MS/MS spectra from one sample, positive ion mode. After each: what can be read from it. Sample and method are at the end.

{"title": "S1", "precMz": 664.3447, "peak_mz": [580.3053,562.2832,362.2744,361.2726,330.2812,294.0752,276.0645,269.2260,220.0359,206.1033,203.1781,188.0898,184.0750,170.0794,152.0692,140.0694,134.0605,131.0836,127.0382,110.0613,97.0264,86.0589], "intensity": [8,5,25,100,5,8,5,7,9,7,13,24,5,19,19,18,8,6,5,7,6,6], "label": ["C30H47NO8P+ (loss of CH8O4)","","","C23H37O3+","C22H36NO+","","","C20H29+","C7H11NO5P+","C8H16NO5+","C15H23+","C8H14NO4+","","","C8H10NO2+","C7H10NO2+","C8H8NO+","","C6H7O3+","C6H8NO+","","C4H8NO+"]}
Annotation: C31H55NO12P+; most likely C31H54NO12P as [M+H]+. No structure assigned. Retention 6.2 min.
Possible structures for C31H54NO12P [M+H]+ (probability): 13% CCCCCC=CCC=CCC=CCC=CCCCC(=O)OC(CO)COP(=O)(O)OCCNCC1(O)OCC(O)C(O)C1O (in silico); 6% CCCCCC=CCC=CCC=CCC=CCCCC(=O)OCC(O)COP(=O)(O)OCCNCC1(O)OCC(O)C(O)C1O (in silico); 81% other

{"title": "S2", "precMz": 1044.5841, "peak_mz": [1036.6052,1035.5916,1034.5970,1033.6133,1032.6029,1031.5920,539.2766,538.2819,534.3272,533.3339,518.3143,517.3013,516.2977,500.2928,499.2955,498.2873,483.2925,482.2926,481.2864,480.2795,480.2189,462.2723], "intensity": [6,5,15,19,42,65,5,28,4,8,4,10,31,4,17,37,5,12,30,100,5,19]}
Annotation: C52H90N3O14S2+; most likely C26H43NO7S as [2M+NH4]+. No structure assigned. Likely class: Steroids and steroid derivatives. This ion alone may not settle the call. Retention 4.2 min.

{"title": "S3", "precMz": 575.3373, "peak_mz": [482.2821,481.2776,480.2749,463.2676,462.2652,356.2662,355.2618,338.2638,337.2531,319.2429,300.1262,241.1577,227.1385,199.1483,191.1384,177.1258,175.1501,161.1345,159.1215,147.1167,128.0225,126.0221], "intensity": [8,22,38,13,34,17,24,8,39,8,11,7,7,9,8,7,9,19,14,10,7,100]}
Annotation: Fragments with one fitting formula: 147.1167 C11H15+. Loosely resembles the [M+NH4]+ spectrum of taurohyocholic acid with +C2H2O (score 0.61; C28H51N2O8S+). Retention 4.1 min.

{"title": "S4", "precMz": 549.3201, "peak_mz": [496.2712,479.2718,478.2616,461.2516,460.2536,353.2487,336.2410,335.2355,318.2307,317.2298,253.1600,235.1461,227.1399,225.1624,223.1481,213.1671,211.1486,209.1333,208.0633,199.1471,146.0779,126.0213], "intensity": [17,16,80,30,100,33,54,83,11,35,21,11,19,13,10,10,13,11,14,11,9,50], "label": ["C26H42NO6S+ (loss of 2 H2O + NH3)","","C26H40NO5S+ (loss of H9NO3)","","C26H38NO4S+ (loss of H11NO4)","","","","","C17H33O5+","","","C11H19N2O3+","C17H21+","","C13H25S+","C16H19+","","C7H14NO4S+","C15H19+","","C2H8NO3S+"]}
Annotation: Tentative composition C26H49N2O8S+. This ion alone may not settle the call. Retention 3.9 min.

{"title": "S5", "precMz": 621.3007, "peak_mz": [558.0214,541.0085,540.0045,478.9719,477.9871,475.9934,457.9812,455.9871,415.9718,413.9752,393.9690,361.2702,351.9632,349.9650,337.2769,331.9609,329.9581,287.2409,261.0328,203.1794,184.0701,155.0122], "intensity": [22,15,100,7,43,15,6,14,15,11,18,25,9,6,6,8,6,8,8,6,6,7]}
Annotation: Composition C29H50O12P+; not identified further. Much of the strong signal is not assigned to this ion. Retention 6.3 min.

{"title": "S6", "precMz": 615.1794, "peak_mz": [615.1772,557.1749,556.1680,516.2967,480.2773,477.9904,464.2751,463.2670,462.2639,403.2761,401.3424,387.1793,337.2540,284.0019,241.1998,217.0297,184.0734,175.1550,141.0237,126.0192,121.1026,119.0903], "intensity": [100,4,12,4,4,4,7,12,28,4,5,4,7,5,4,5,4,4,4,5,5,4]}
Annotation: Fragments with one fitting formula: 126.0192 C5H4NO3+, 121.1026 C9H13+. Retention 5.6 min.

{"title": "S7", "precMz": 846.4426, "peak_mz": [617.1841,616.1768,437.1935,432.2370,417.2151,416.2170,415.2115,295.1165,282.1408,281.1398,263.1317,211.1448,159.0916,147.0626,136.0823,135.0804,133.0635,129.1025,129.0536,120.0852,119.0849,110.0705], "intensity": [2,5,13,3,4,25,100,4,4,35,2,2,3,4,3,22,3,3,3,4,72,2], "label": ["","","","","","","C24H31O6+","","","C15H21O5+","","","","","","C9H11O+","","","","","C9H11+",""]}
Annotation: Tentative composition C48H64NO12+. This ion alone may not settle the call. Retention 6.0 min.

{"title": "S8", "precMz": 480.3026, "peak_mz": [387.2075,340.2937,339.2879,322.8436,309.2321,308.2917,247.2369,236.8978,229.1344,215.1567,197.9906,165.1626,164.1480,149.1310,135.1145,121.1057,109.0980,105.0691,97.1007,91.0509,86.0924,84.0434], "intensity": [5,26,100,6,5,13,10,5,5,5,5,5,5,11,20,11,13,5,5,6,6,5], "label": ["","","C21H39O3+ (loss of C2H8NO4P)","","","C20H38NO+ (loss of C3H9O6P)","","","","","","C12H21+","","C11H17+","","","","C8H9+","C7H13+","","","C4H6NO+"]}
Annotation: Likely the lipid LPE 18:1 (C23H46NO7P, [M+H]+). A better scan would help confirm this. Retention 6.6 min.

{"title": "S9", "precMz": 540.3661, "peak_mz": [540.3626,522.3501,483.2464,383.1718,337.2184,258.1111,192.1048,185.0784,185.0483,184.0724,149.0109,146.9854,124.9983,123.0791,121.0950,105.1092,104.1054], "intensity": [9,7,8,4,5,14,4,12,4,100,4,11,11,5,5,7,30], "label": ["C26H55NO8P+ (precursor)","C26H53NO7P+ (loss of H2O)","","","","","","","","","","C4H4O4P+","C2H6O4P+","C8H11O+","","","C5H14NO+"]}
Annotation: Tentatively the lipid LPC 18:0;O (C26H54NO8P, [M+H]+). A better scan would help confirm this. Retention 6.8 min.

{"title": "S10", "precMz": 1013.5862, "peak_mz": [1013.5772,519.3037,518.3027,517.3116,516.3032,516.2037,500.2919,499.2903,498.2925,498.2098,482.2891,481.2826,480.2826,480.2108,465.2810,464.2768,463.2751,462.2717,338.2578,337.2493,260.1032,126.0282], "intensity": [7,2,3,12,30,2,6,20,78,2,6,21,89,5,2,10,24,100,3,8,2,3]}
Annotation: Tentative composition C52H89N2O13S2+. This ion alone may not settle the call. Retention 4.6 min.

{"title": "S11", "precMz": 534.3214, "peak_mz": [480.2712,464.2589,463.2800,462.2648,367.1784,338.2553,337.2494,255.2057,227.1479,208.0726,199.1470,188.0849,185.0751,184.0745,183.1202,163.1152,161.1343,157.1048,133.1023,126.0245,124.9993,104.1060], "intensity": [8,5,6,26,5,7,28,6,7,12,8,4,5,100,7,5,7,4,6,18,6,16], "label": ["C22H43NO8P+ (loss of C4H6)","C25H39NO5P+ (loss of CH10O3)","C23H44O7P+ (loss of C3H5NO)","C22H41NO7P+ (loss of C4H8O)","","","","","","C7H15NO4P+","C15H19+","","","","","","","","C10H13+","","C2H6O4P+","C5H14NO+"]}
Annotation: Tentatively the lipid PC 18:2 (C26H48NO8P, [M+H]+). A better scan would help confirm this. Retention 5.6 min.

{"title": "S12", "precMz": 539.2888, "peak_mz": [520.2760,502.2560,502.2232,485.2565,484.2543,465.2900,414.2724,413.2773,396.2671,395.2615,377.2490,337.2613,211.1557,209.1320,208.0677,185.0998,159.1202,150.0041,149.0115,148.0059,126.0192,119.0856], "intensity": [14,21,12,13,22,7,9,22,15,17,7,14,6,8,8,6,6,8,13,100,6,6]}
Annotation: Tentative composition C26H45NNaO7S+. The selected precursor is its M+1 isotope peak. Retention 4.7 min.

{"title": "S13", "precMz": 1013.5861, "peak_mz": [533.3371,518.3286,517.3108,516.3077,500.3049,500.2754,499.2956,498.2979,496.2752,483.2514,482.2888,481.2869,480.3477,480.2820,464.2732,463.2744,463.2087,462.2697,373.1984,337.2537,319.2434,260.1053], "intensity": [4,4,6,29,7,4,22,73,8,3,6,21,3,72,9,29,6,100,4,12,4,7], "label": ["","","","C33H42NO4+","","","","C33H40NO3+","","","","","","","","","","","","","","C18H14NO+"]}
Annotation: Tentative composition C52H89N2O13S2+. This ion alone may not settle the call. Retention 4.7 min.

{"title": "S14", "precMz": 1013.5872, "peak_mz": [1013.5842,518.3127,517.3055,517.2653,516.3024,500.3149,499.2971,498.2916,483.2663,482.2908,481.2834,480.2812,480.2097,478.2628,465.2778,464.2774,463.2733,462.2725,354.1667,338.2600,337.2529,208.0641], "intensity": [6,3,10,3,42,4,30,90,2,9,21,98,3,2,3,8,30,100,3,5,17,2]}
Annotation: Tentative composition C52H89N2O13S2+. This ion alone may not settle the call. Retention 4.6 min.

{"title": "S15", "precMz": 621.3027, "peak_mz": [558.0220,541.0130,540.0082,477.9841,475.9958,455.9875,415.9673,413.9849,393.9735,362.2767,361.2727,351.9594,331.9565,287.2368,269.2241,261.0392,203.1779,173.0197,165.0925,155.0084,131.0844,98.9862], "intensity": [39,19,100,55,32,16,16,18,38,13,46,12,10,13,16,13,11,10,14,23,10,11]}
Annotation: Composition C29H50O12P+; not identified further. Much of the strong signal is not assigned to this ion. Retention 6.3 min.

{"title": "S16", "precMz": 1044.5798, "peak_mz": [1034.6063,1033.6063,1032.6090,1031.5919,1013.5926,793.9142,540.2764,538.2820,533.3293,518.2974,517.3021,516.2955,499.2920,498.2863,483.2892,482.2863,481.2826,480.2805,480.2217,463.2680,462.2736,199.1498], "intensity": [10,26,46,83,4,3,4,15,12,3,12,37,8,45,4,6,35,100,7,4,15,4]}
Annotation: Tentative composition C52H90N3O14S2+. This ion alone may not settle the call. Retention 4.2 min.

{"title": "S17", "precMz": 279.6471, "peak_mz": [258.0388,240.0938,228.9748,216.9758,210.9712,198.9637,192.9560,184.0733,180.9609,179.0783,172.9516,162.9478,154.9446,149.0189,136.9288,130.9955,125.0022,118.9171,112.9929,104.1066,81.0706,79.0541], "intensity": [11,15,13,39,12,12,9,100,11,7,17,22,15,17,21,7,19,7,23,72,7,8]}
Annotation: Fragments with one fitting formula: 79.0541 C6H7+. Retention 6.5 min.

{"title": "S18", "precMz": 552.3338, "peak_mz": [534.3242,518.2034,452.2552,376.2993,354.2318,201.1443,189.1758,185.0781,184.0757,125.0016,121.0638,105.1140,104.1083], "intensity": [5,10,5,3,4,4,3,9,100,6,4,7,25], "label": ["","","C24H39NO5P+ (loss of C2H12O4)","","","","","","","","","","C5H14NO+"]}
Annotation: Tentatively the lipid LPC 18:2;O2 (C26H50NO9P, [M+H]+). Retention 5.1 min.

{"title": "S19", "precMz": 482.3594, "peak_mz": [482.3659,464.3508,339.2873,240.0944,208.0707,201.1649,197.1890,190.1326,185.0748,184.0731,181.0274,126.0209,126.0080,124.9996,105.1103,104.1060,98.9835,86.0971], "intensity": [6,3,4,3,2,5,2,2,7,100,2,3,3,17,6,78,3,9], "label": ["","","C21H39O3+ (loss of C3H14NO3P)","","","C15H21+","","","","","","","","C2H6O4P+","","C5H14NO+","","C5H12N+"]}
Annotation: Likely the lipid LPC O-16:0 (C24H52NO6P, [M+H]+). Retention 6.9 min.

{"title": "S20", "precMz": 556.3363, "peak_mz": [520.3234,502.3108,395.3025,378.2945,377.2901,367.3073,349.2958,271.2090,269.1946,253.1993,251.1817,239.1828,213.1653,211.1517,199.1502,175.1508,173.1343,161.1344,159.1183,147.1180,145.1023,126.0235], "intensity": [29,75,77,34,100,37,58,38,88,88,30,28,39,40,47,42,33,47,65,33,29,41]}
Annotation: Unassigned. Retention 4.9 min.

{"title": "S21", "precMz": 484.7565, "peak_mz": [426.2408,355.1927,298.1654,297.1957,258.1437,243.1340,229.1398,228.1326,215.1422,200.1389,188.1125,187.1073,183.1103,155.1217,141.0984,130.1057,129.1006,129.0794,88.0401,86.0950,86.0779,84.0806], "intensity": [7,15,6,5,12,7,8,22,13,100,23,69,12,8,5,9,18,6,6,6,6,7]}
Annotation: Fragments with one fitting formula: 88.0401 C3H6NO2+, 86.0950 C5H12N+, 84.0806 C5H10N+. Retention 3.3 min.

{"title": "S22", "precMz": 664.3448, "peak_mz": [610.3127,580.3021,562.2925,502.2897,362.2780,361.2731,342.0939,324.0839,294.0731,269.2202,220.0363,206.1020,203.1785,189.0959,188.0901,170.0820,152.0710,140.0703,134.0613,124.0757,122.0603,110.0575], "intensity": [7,16,14,8,24,100,7,9,9,9,12,12,9,6,51,16,40,21,8,8,8,6], "label": ["C31H49NO9P+ (loss of 3 H2O)","C30H47NO8P+ (loss of CH8O4)","C30H45NO7P+ (loss of CH10O5)","","","C23H37O3+","","","","","C7H11NO5P+","C8H16NO5+","C15H23+","","C8H14NO4+","C8H12NO3+","C8H10NO2+","C7H10NO2+","C8H8NO+","C7H10NO+","C7H8NO+",""]}
Annotation: C31H55NO12P+; most likely C31H54NO12P as [M+H]+. No structure assigned. Retention 6.2 min.
Possible structures for C31H54NO12P [M+H]+ (probability): 13% CCCCCC=CCC=CCC=CCC=CCCCC(=O)OC(CO)COP(=O)(O)OCCNCC1(O)OCC(O)C(O)C1O (in silico); 6% CCCCCC=CCC=CCC=CCC=CCCCC(=O)OCC(O)COP(=O)(O)OCCNCC1(O)OCC(O)C(O)C1O (in silico); 81% other

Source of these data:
Sample origin: Mus musculus
MS platform: maXis
Material: blood
Extract: methanol-water (7:3)
Treatment: gavage of Taurocholic acid
Background: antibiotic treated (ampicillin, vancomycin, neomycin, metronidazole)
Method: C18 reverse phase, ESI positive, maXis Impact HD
Health: healthy
Data set: Antibiotic Mice All Tissue
Tags: Antibiotics, Bile Acids, Mice tissue
